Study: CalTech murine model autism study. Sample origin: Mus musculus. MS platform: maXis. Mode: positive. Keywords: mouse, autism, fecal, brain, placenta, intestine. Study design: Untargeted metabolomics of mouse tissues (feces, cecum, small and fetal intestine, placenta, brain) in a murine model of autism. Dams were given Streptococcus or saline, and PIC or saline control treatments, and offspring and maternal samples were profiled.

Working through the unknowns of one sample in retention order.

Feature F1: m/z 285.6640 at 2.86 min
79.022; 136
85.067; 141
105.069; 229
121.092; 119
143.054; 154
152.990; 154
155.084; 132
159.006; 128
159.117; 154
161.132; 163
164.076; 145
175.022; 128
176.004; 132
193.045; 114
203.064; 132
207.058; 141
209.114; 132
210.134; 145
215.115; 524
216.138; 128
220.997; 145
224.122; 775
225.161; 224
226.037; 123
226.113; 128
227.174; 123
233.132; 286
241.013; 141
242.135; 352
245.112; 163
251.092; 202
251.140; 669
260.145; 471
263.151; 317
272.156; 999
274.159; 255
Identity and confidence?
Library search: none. No confident formula.

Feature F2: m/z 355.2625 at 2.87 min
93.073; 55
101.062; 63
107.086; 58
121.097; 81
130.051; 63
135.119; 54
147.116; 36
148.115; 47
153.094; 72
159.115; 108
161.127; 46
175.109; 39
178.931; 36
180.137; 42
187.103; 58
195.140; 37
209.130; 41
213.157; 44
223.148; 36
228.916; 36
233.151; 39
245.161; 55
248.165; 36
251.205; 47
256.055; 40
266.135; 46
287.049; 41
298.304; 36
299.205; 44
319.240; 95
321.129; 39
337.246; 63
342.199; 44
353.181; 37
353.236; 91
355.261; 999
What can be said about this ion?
Ion formula probably C24H35O2+. May be an in-source fragment.

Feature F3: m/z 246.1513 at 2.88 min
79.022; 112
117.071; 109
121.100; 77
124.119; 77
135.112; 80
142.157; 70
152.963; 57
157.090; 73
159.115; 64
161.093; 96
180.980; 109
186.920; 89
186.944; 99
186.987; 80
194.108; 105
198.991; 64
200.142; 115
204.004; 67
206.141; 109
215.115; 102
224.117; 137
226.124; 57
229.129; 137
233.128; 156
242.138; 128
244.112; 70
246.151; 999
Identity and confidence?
Ion formula probably C12H24NO2S+. This scan alone may not settle the call.

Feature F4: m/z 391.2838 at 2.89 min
81.070; 50 "C6H9+"
105.072; 37
117.067; 45
121.104; 45
129.069; 72 "C10H9+"
132.092; 43
133.103; 46
135.121; 46
145.102; 43 "C11H13+"
147.116; 87 "C11H15+"
159.117; 182 "C12H15+"
161.132; 153 "C12H17+"
163.149; 50
173.129; 83
183.115; 45 "C14H15+"
195.136; 75 "C12H19O2+"
207.137; 54 "C13H19O2+"
215.179; 84 "C16H23+"
239.180; 48
241.152; 39
254.192; 66
273.185; 38
301.224; 41
325.256; 42
327.270; 38
337.251; 235 "C24H33O+"
338.257; 41
343.264; 42 "C23H35O2+"
345.277; 59 "C23H37O2+"
355.264; 878 "C24H35O2+"
356.265; 391
373.208; 53
373.273; 999 "C24H37O3+"
374.275; 298
375.280; 47
391.283; 119 "C24H39O4+ precursor"
What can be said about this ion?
[M+H]+ of C24H38O4; a weak lead is 3a,7k-chenodeoxy-cholic-acid, CC(CCC(=O)O)C1CCC2C3C(=O)CC4CC(O)CCC4(C)C3CCC12C or something close to it. Class: Steroids and steroid derivatives. (p = 0.65).
Candidates, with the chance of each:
  3a,7k-chenodeoxy-cholic-acid, CC(CCC(=O)O)C1CCC2C3C(=O)CC4CC(O)CCC4(C)C3CCC12C as [M+H]+ (0.15)
  3beta-Hydroxy-11-oxo-5beta-cholan-24-oic Acid, CC(CCC(=O)O)C1CCC2C3CCC4CC(O)CCC4(C)C3C(=O)CC12C as [M+H]+ (0.09)
  CC(CCC(=O)O)C1CCC2C3CC(=O)C4CC(O)CCC4(C)C3CCC12C as [M+H]+ (0.08)
  6a,12a-Dihydroxylithocholic acid, CC(CCC(=O)O)C1CCC2C3CC(O)C4CC(O)CCC4(C)C3CC(O)C12C as [M+H-H2O]+ (0.05)
  CC(CCC(=O)O)C1CCC2C3CCC4CCCCC4(C)C3C(=O)C(O)C12C as [M+H]+ (0.03)
  not listed (0.60)

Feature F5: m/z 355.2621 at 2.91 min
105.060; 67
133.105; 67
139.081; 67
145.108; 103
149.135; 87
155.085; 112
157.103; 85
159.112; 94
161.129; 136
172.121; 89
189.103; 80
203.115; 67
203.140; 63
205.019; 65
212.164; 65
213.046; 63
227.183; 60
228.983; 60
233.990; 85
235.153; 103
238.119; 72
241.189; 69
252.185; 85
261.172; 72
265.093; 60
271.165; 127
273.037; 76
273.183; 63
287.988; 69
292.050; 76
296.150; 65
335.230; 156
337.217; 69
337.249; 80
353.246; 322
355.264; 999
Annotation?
Ion formula probably C24H35O2+. May be an in-source fragment.

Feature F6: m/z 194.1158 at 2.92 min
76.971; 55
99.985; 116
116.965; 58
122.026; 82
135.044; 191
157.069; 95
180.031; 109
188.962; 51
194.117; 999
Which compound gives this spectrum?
Ion formula probably C11H16NO2+. This scan alone may not settle the call.

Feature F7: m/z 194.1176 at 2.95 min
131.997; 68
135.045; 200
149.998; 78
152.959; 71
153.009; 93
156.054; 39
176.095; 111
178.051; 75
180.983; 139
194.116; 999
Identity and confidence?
Ion formula probably C11H16NO2+.

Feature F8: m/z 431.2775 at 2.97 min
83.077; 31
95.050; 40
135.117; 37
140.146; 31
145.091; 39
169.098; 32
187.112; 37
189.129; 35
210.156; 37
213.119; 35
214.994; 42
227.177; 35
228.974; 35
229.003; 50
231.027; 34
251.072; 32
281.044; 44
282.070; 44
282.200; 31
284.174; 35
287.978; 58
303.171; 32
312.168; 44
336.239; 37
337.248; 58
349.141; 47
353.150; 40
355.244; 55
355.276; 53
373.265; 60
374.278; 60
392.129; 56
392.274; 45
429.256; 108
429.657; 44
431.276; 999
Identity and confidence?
Ion formula probably C24H40NaO5+. This scan alone may not settle the call.

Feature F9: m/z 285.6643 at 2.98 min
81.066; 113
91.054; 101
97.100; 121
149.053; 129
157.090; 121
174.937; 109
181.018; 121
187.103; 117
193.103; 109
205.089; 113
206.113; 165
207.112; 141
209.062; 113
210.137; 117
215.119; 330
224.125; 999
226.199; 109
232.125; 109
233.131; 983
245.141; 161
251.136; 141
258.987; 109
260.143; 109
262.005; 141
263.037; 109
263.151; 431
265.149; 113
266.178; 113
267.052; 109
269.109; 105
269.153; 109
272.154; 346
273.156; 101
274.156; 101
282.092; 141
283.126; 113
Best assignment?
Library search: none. No confident formula.

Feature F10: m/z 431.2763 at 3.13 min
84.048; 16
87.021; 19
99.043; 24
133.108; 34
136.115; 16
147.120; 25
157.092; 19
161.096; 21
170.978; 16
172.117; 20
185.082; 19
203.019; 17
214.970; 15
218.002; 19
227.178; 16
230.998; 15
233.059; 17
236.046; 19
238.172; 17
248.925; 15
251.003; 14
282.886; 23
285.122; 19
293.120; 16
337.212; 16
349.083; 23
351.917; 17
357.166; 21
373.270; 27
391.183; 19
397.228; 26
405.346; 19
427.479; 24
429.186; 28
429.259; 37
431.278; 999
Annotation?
Ion formula probably C24H40NaO5+. This scan alone may not settle the call.

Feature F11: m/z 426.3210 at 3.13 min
114.057; 74
147.112; 54
185.133; 60 "C14H17+"
192.112; 50
200.150; 128
213.166; 93
214.158; 83 "C15H20N+"
223.121; 48
226.160; 62 "C16H20N+"
227.035; 56
227.176; 60
229.158; 68 "C16H21O+"
256.100; 66
288.914; 62
296.119; 66
337.250; 93 "C24H33O+"
339.220; 50
345.112; 56
353.255; 56
355.264; 999 "C24H35O2+"
356.192; 66
356.266; 126
368.887; 52
373.274; 734 "C24H37O3+"
374.267; 172 "C23H36NO3+"
376.048; 66
378.923; 50
381.083; 81
391.285; 74 "C24H39O4+"
392.292; 99
398.167; 60
401.239; 58
409.295; 50 "C24H41O5+"
417.248; 54
424.150; 77
426.315; 290 "C24H44NO5+ precursor"
Which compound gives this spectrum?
[M+NH4]+ of C24H40O5; a weak lead is cholic acid, CC(CCC(=O)O)C1CCC2C3C(O)CC4CC(O)CCC4(C)C3CC(O)C12C or something close to it. Class: Steroids and steroid derivatives. (p = 0.56).
Candidates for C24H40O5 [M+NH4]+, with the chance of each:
  cholic acid, CC(CCC(=O)O)C1CCC2C3C(O)CC4CC(O)CCC4(C)C3CC(O)C12C (0.35)
  1,3,12-Trihydroxycholan-24-oic acid, CC(CCC(=O)O)C1CCC2C3CCC4CC(O)CC(O)C4(C)C3CC(O)C12C (0.08)
  1beta,3alpha,7alpha-Trihydroxy-5beta-cholan-24-oic Acid, CC(CCC(=O)O)C1CCC2C3C(O)CC4CC(O)CC(O)C4(C)C3CCC12C (0.04)
  not listed (0.53)

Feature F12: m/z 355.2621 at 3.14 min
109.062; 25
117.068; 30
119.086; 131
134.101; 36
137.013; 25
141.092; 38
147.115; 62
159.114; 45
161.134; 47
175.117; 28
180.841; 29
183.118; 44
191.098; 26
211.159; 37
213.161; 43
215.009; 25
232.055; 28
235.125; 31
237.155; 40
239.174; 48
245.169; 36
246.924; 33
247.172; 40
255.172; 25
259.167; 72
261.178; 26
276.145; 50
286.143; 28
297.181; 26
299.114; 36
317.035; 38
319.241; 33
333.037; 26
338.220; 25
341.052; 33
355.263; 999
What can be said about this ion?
Ion formula probably C24H35O2+. May be an in-source fragment.

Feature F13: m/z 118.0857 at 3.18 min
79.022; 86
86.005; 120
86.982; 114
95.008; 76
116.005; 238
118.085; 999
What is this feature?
Ion formula probably C5H12NO2+.

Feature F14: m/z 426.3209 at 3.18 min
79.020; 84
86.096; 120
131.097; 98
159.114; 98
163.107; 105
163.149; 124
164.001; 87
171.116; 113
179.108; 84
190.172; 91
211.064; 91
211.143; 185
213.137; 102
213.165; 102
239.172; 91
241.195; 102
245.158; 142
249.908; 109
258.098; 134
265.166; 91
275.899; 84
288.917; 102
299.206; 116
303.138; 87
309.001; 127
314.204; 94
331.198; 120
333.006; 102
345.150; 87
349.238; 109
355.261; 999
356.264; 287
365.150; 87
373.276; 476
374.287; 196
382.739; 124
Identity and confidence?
[M+NH4]+ of C24H40O5; a weak lead is cholic acid, CC(CCC(=O)O)C1CCC2C3C(O)CC4CC(O)CCC4(C)C3CC(O)C12C or something close to it.

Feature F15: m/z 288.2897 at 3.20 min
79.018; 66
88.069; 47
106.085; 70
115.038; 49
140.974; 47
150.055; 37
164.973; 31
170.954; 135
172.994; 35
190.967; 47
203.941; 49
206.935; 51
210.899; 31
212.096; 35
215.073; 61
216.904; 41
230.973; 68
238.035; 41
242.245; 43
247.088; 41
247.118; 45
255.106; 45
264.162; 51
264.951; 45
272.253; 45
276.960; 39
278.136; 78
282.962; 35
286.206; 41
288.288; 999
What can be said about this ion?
Ion formula probably C17H38NO2+.

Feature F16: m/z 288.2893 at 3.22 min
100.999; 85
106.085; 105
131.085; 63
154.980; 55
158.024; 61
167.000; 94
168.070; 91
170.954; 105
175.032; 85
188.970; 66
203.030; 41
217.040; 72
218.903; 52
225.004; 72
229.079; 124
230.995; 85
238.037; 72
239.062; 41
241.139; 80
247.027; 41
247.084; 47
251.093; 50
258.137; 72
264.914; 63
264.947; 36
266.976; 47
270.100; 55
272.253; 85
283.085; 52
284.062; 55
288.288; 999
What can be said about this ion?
Ion formula probably C17H38NO2+.
